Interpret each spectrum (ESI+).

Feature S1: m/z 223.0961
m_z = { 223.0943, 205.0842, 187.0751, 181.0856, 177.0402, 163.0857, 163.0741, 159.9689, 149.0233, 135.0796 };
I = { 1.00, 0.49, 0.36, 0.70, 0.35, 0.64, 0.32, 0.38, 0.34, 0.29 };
Losses from the precursor: 2 H2O to 187.0751, C2H2O to 181.0856, C2H4O2 to 163.0741. RT = 2.8 min

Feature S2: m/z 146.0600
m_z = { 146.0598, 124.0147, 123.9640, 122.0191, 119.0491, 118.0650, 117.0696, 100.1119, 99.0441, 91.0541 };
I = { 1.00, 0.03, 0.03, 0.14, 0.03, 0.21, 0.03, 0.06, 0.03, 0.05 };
Tentative composition C9H8NO+. RT = 2.8 min

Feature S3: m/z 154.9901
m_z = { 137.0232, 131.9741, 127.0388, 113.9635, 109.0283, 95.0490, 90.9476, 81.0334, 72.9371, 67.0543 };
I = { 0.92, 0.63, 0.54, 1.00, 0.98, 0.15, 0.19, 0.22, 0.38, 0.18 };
Probably not a sample metabolite as such: iron adduct ion, FeC4H7N2O+. Estimated probability 0.93. RT = 2.9 min

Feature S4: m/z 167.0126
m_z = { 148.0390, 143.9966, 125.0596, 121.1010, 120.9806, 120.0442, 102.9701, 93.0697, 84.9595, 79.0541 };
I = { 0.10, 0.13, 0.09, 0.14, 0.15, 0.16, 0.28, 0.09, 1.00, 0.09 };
Probably not a sample metabolite as such: calcium adduct ion, CaC5H7N2O2+. A better scan would help confirm this. Estimated probability 0.84. RT = 2.9 min

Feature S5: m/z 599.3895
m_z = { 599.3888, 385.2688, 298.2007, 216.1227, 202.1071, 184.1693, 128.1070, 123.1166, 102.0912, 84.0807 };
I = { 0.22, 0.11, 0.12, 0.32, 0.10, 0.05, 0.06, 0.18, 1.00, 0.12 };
Ranked ion formulas (unconfirmed): C31H55N2O9+ (100% of fragment height). Assuming C31H55N2O9+: peaks explained: 385.2688 C20H37N2O5+, 298.2007 C16H28NO4+, 216.1227 C10H18NO4+, 202.1071 C9H16NO4+, 184.1693 C11H22NO+, 128.1070 C7H14NO+, 123.1166 C9H15+, 102.0912 C5H12NO+, 84.0807 C5H10N+. RT = 3.0 min

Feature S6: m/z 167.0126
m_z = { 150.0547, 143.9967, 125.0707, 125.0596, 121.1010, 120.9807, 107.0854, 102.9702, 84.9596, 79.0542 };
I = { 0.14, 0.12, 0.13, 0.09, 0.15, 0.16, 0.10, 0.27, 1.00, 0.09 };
Likely inorganic or metal-containing ion. A better scan would help confirm this. Estimated probability 0.78. RT = 3.1 min

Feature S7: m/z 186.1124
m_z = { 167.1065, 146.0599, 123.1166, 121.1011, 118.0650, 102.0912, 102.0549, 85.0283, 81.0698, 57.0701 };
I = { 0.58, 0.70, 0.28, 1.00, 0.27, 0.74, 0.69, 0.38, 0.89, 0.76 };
Likely formula C9H15NO3 ([M+H]+, ion C9H16NO3+). Estimated probability 0.80. RT = 3.1 min.
Annotated peaks: 118.0650: C8H8N+; 102.0912: C5H12NO+; 102.0549: C4H8NO2+; 85.0283: C4H5O2+; 81.0698: C6H9+; 57.0701: C4H9+
Ranked candidates for C9H15NO3 [M+H]+: CC(=O)CC(=O)NC(=O)CC(C)C (in silico): 7%; 2-methyl-N-(3-oxobutanoyl)butanamide, CCC(C)C(=O)NC(=O)CC(C)=O: 6%; N-(3-oxobutanoyl)pentanamide, CCCCC(=O)NC(=O)CC(C)=O: 4%; none of these: 83%

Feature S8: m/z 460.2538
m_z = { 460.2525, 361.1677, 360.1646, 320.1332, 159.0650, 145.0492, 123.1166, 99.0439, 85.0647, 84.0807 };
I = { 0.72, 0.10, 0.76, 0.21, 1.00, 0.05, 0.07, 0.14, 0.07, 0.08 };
Likely formula C22H37NO9 ([M+H]+, ion C22H38NO9+). Estimated probability 0.80. RT = 3.2 min.
Annotated peaks: 460.2525: C22H38NO9+ (precursor); 360.1646: C16H26NO8+; 320.1332: C13H22NO8+; 159.0650: C7H11O4+; 145.0492: C6H9O4+; 123.1166: C9H15+; 99.0439: C5H7O2+; 85.0647: C5H9O+; 84.0807: C5H10N+
Ranked candidates for C22H37NO9 [M+H]+: COC(=O)CCC(=O)OCCOC(=O)CCC(=O)OCCN1C(C)(C)CC(O)CC1(C)C (in silico): 18%; none of these: 82%

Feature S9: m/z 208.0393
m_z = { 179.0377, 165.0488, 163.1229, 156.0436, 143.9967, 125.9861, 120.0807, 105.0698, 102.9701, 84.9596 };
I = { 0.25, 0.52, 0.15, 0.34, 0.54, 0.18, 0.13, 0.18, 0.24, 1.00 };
Unassigned. RT = 3.2 min

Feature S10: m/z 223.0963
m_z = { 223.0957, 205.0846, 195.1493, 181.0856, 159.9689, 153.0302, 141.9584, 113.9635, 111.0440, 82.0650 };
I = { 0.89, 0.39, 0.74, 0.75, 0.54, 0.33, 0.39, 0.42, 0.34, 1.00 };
Losses from the precursor: C2H2O to 181.0856. Small ions: 111.0440 C6H7O2+, 82.0650 C5H8N+. RT = 3.2 min

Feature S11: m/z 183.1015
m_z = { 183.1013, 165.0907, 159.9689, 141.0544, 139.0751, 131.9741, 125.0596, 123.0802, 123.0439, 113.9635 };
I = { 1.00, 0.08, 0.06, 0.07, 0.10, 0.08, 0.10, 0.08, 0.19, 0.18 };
Likely formula C10H14O3 ([M+H]+, ion C10H15O3+). Estimated probability 0.87. RT = 3.2 min.
Annotated peaks: 183.1013: C10H15O3+ (precursor); 165.0907: C10H13O2+; 141.0544: C7H9O3+; 139.0751: C8H11O2+; 125.0596: C7H9O2+; 123.0802: C8H11O+; 123.0439: C7H7O2+

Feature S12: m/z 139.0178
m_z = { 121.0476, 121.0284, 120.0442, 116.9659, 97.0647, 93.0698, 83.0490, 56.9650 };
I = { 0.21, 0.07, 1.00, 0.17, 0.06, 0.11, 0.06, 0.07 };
No annotation. RT = 3.3 min

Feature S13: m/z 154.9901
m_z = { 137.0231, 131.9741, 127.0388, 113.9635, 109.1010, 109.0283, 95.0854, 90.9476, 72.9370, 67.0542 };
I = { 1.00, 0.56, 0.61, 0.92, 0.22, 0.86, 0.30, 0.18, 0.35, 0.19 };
Probably not a sample metabolite as such: iron adduct ion, FeC4H7N2O+. Estimated probability 0.93. RT = 3.4 min

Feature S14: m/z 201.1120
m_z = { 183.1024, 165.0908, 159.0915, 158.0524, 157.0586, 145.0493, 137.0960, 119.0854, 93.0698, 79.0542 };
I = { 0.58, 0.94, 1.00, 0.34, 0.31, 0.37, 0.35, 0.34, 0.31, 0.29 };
Losses from the precursor: H2O to 183.1024, 2 H2O to 165.0908, C4H8 to 145.0493, CH2O2 + H2O to 137.0960. Small ions: 159.0915 C10H11N2+, 145.0493 C6H9O4+, 137.0960 C9H13O+, 93.0698 C7H9+, 79.0542 C6H7+. RT = 3.4 min

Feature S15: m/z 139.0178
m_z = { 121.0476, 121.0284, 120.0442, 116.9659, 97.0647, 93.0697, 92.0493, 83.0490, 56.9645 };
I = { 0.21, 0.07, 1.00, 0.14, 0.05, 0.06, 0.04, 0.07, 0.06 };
No confident match or formula. RT = 3.4 min

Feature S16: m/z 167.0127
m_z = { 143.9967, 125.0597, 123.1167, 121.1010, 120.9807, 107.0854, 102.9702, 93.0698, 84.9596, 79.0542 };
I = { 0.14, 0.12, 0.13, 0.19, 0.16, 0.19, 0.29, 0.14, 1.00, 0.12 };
Likely inorganic or metal-containing ion. A better scan would help confirm this. Estimated probability 0.78. RT = 3.4 min

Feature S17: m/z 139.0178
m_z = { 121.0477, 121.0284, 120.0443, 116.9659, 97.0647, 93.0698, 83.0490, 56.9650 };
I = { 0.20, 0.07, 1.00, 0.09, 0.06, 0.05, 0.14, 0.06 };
No confident match or formula. RT = 3.7 min

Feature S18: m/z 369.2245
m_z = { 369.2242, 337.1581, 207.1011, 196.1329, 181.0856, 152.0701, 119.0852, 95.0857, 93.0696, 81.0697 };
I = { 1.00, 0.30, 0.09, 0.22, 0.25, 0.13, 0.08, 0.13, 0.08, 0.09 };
Likely formula C18H34O6 ([M+Na]+, ion C18H34NaO6+). A better scan would help confirm this. Estimated probability 0.72. RT = 3.7 min.
Annotated peaks: 369.2242: C18H34NaO6+ (precursor); 181.0856: C10H13O3+; 119.0852: C9H11+; 95.0857: C7H11+; 93.0696: C7H9+; 81.0697: C6H9+
Ranked candidates for C18H34O6 [M+Na]+: Sorbitan monolaurate, CCCCCCCCCCCC(=O)OCC(O)C1OCC(O)C1O: 29%; none of these: 71%

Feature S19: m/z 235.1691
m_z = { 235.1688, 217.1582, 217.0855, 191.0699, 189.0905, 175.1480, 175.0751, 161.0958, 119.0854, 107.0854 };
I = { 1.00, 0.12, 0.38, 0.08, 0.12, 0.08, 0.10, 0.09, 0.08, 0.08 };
Ion formula C15H23O2+; adduct and structure open. Estimated probability 1.00. RT = 3.7 min.
Annotated peaks: 235.1688: C15H23O2+ (precursor); 217.1582: C15H21O+; 175.1480: C13H19+; 161.0958: C11H13O+; 119.0854: C9H11+; 107.0854: C8H11+
Ranked candidates for C15H22O2 [M+H]+: Valerenic acid, CC(=CC1CCC(C)C2CCC(C)=C12)C(=O)O: 11%; none of these: 89%

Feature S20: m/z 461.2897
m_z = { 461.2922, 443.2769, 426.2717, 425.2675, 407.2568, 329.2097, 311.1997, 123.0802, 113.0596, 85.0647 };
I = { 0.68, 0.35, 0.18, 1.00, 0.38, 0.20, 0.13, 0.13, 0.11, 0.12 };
Small ions: 123.0802 C8H11O+, 113.0596 C6H9O2+, 85.0647 C5H9O+. RT = 3.8 min

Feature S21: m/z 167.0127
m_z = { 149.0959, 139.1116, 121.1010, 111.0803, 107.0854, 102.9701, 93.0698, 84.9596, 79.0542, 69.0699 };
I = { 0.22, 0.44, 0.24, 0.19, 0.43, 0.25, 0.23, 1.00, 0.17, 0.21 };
Likely inorganic or metal-containing ion. A better scan would help confirm this. Estimated probability 0.78. RT = 3.8 min

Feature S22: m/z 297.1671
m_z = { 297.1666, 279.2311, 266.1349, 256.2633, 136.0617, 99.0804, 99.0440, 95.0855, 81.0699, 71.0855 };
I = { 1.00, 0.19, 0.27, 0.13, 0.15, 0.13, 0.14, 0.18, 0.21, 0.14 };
Small ions: 136.0617 C5H6N5+, 99.0804 C6H11O+, 99.0440 C5H7O2+, 95.0855 C7H11+, 81.0699 C6H9+, 71.0855 C5H11+. RT = 3.9 min

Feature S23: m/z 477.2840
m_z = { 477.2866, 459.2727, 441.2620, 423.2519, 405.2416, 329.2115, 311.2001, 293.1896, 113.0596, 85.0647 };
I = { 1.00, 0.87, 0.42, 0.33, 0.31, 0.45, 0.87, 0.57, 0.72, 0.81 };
Likely formula C27H40O7 ([M+H]+, ion C27H41O7+). Estimated probability 0.79. RT = 4.0 min.
Annotated peaks: 477.2866: C27H41O7+ (precursor); 459.2727: C27H39O6+; 441.2620: C27H37O5+; 423.2519: C27H35O4+; 405.2416: C27H33O3+; 329.2115: C21H29O3+; 311.2001: C21H27O2+; 113.0596: C6H9O2+; 85.0647: C5H9O+

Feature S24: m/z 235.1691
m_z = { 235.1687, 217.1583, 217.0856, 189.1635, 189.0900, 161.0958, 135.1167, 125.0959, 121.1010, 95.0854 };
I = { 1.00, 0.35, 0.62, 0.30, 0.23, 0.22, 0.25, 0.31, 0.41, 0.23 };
Ion formula C15H23O2+; adduct and structure open. Estimated probability 1.00. RT = 4.0 min.
Annotated peaks: 235.1687: C15H23O2+ (precursor); 217.1583: C15H21O+; 189.1635: C14H21+; 161.0958: C11H13O+; 135.1167: C10H15+; 125.0959: C8H13O+; 95.0854: C7H11+
Ranked candidates for C15H22O2 [M+H]+: Germacrone 4,5-epoxide, CC1=CCCC2(C)OC2CC(=C(C)C)C(=O)C1: 5%; CC1CCC2C(C(=O)O)=CC3CC(C)(C)CC132: 4%; Dehydrocurdione, CC1=CCCC(C)C(=O)CC(=C(C)C)C(=O)C1: 3%; none of these: 88%

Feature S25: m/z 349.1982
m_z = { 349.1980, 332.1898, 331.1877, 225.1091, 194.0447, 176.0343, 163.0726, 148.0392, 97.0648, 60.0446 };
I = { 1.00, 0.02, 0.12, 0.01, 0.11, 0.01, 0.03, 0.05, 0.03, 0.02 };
Tentative composition C18H30NaO5+. A better scan would help confirm this. RT = 4.0 min

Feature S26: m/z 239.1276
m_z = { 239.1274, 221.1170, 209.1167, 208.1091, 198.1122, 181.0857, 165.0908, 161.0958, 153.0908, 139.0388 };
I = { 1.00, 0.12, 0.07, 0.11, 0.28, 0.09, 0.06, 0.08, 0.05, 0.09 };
Likely formula C13H18O4 ([M+H]+, ion C13H19O4+). A better scan would help confirm this. Estimated probability 0.89. RT = 4.0 min.
Annotated peaks: 239.1274: C13H19O4+ (precursor); 221.1170: C13H17O3+; 209.1167: C12H17O3+; 208.1091: C12H16O3+•; 181.0857: C10H13O3+; 165.0908: C10H13O2+; 161.0958: C11H13O+; 153.0908: C9H13O2+; 139.0388: C7H7O3+
Ranked candidates for C13H18O4 [M+H]+: 9-Hydroxylarone, CCC(O)C=C(C)c1cc(OC)c(C)c(=O)o1: 8%; COc1cc(C=CC(C)C(C)O)oc(=O)c1C (in silico): 6%; Penpolonin B, CC(=CC(C)CCO)c1cc(O)c(C)c(=O)o1: 3%; COc1cc(C(C)=CCC(C)O)oc(=O)c1C (in silico): 3%; none of these: 80%

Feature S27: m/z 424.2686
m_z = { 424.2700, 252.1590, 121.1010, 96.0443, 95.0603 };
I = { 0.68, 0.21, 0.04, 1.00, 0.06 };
Small ions: 96.0443 C5H6NO+. Ranked ion formulas (unconfirmed): C23H38NO6+ (87% of fragment height). RT = 4.1 min

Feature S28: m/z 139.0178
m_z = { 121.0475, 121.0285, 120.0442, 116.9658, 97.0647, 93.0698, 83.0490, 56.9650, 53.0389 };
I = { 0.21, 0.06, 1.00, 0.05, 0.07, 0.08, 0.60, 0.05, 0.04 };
Probably not a sample metabolite as such: calcium adduct ion, CaC4H7N2O+. A better scan would help confirm this. Estimated probability 0.77. RT = 4.1 min

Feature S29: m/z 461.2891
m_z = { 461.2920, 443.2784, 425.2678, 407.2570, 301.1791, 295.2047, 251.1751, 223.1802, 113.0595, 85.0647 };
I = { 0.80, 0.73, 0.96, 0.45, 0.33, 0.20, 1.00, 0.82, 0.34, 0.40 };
Losses from the precursor: H2O to 443.2784, 2 H2O to 425.2678, 3 H2O to 407.2570. Small ions: 113.0595 C6H9O2+, 85.0647 C5H9O+. RT = 4.1 min

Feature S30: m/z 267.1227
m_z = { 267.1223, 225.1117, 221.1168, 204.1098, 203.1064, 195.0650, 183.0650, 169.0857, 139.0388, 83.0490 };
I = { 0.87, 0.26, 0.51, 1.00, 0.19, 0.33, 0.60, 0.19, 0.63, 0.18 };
Tentative composition C14H19O5+. Estimated probability 0.78. RT = 4.1 min.
Annotated peaks: 267.1223: C14H19O5+ (precursor); 225.1117: C12H17O4+; 221.1168: C13H17O3+; 203.1064: C13H15O2+; 195.0650: C10H11O4+; 183.0650: C9H11O4+; 169.0857: C9H13O3+; 139.0388: C7H7O3+; 83.0490: C5H7O+

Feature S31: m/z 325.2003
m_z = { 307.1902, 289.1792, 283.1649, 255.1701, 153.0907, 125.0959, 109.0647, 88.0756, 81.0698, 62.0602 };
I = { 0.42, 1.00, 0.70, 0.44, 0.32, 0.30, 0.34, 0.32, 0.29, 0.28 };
Tentative composition C18H29O5+. Estimated probability 0.81. RT = 4.1 min.
Annotated peaks: 307.1902: C18H27O4+; 289.1792: C18H25O3+; 153.0907: C9H13O2+; 125.0959: C8H13O+; 109.0647: C7H9O+; 81.0698: C6H9+

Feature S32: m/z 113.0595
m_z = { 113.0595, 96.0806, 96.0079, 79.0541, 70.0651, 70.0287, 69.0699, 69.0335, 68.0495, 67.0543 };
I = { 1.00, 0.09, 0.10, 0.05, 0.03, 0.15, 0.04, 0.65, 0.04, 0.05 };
Tentatively (Hydroxyethyl)methacrylate, C=C(C)C(=O)OCCO (C6H10O3, [M+H-H2O]+). Estimated probability 0.66. RT = 4.2 min.
Annotated peaks: 113.0595: C6H9O2+ (precursor); 69.0699: C5H9+; 69.0335: C4H5O+; 67.0543: C5H7+
Ranked candidates for C6H10O3 [M+H-H2O]+: (Hydroxyethyl)methacrylate, C=C(C)C(=O)OCCO: 66%; none of these: 34%

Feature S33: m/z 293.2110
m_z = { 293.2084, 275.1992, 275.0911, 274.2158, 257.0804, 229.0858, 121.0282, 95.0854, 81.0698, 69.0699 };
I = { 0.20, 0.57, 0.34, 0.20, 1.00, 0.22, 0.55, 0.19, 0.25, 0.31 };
Ion formula C18H29O3+; adduct and structure open. Estimated probability 1.00. RT = 4.2 min.
Annotated peaks: 293.2084: C18H29O3+ (precursor); 275.1992: C18H27O2+; 121.0282: C7H5O2+; 95.0854: C7H11+; 81.0698: C6H9+; 69.0699: C5H9+

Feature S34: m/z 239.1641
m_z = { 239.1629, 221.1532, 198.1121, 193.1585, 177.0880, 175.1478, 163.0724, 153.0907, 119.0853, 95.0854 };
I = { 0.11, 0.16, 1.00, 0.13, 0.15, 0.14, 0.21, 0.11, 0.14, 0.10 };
Tentative composition C14H23O3+. Much of the strong signal is not assigned to this ion. RT = 4.4 min

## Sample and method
Source: Alternaria
Acquired on: Q Exactive
Method: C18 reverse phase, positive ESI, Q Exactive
Material: fungal culture extract
Extract: ethyl acetate
Time: 3 weeks
Project: Chemical and Genetic Fungal Diversity
